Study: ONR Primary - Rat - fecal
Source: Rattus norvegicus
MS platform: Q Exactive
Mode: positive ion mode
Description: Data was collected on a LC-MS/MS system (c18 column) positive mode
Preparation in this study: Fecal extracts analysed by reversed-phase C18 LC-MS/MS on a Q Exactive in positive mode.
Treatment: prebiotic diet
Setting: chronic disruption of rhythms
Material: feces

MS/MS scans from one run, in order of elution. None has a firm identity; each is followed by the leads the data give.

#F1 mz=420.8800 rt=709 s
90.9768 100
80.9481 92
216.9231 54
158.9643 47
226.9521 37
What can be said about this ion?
Reads as inorganic or metal-containing ion.

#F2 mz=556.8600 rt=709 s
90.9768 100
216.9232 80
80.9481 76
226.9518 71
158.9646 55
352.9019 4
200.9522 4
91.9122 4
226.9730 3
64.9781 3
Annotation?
Reads as inorganic or metal-containing ion.

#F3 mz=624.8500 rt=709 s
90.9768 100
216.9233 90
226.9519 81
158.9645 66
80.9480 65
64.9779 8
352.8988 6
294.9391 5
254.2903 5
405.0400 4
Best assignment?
Reads as inorganic or metal-containing ion.

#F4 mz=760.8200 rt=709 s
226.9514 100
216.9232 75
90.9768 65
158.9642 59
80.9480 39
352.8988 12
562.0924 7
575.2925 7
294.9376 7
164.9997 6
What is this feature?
Reads as salt cluster ion (C10H10O20ClNa12+).

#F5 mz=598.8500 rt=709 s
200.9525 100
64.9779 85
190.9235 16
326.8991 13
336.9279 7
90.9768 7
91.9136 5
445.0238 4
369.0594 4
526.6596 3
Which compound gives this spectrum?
Reads as inorganic or metal-containing ion.

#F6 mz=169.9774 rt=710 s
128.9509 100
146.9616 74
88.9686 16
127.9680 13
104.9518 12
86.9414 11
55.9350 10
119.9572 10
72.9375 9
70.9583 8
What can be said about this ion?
Reads as inorganic or metal-containing ion.

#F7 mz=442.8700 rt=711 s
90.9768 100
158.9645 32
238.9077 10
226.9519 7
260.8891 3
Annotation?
Reads as inorganic or metal-containing ion.

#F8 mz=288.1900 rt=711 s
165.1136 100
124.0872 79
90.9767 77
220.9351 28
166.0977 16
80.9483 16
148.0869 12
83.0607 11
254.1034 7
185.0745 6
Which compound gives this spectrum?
Low-mass fragments fit 165.1136 C8H13N4+, 83.0607 C4H7N2+. No formula scored well. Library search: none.

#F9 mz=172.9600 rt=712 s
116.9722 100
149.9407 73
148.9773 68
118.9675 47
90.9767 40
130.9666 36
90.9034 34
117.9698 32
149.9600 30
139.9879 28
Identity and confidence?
Reads as inorganic or metal-containing ion.

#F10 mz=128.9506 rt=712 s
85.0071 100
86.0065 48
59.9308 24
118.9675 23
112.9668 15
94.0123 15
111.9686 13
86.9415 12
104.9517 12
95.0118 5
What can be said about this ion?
Reads as inorganic or metal-containing ion. This scan alone may not settle the call.

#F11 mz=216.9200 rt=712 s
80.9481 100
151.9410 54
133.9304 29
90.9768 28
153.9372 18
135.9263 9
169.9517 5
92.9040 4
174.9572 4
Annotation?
Reads as inorganic or metal-containing ion.

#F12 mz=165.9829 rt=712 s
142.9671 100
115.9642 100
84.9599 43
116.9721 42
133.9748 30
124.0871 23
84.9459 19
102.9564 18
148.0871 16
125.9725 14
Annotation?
Reads as inorganic or metal-containing ion.

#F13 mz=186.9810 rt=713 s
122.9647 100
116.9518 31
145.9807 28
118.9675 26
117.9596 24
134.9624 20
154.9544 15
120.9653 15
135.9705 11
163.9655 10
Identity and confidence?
Reads as inorganic or metal-containing ion.

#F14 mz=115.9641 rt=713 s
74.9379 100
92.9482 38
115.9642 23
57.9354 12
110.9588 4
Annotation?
Reads as inorganic or metal-containing ion.

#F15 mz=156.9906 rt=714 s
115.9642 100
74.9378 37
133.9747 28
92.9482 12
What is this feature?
Reads as inorganic or metal-containing ion.
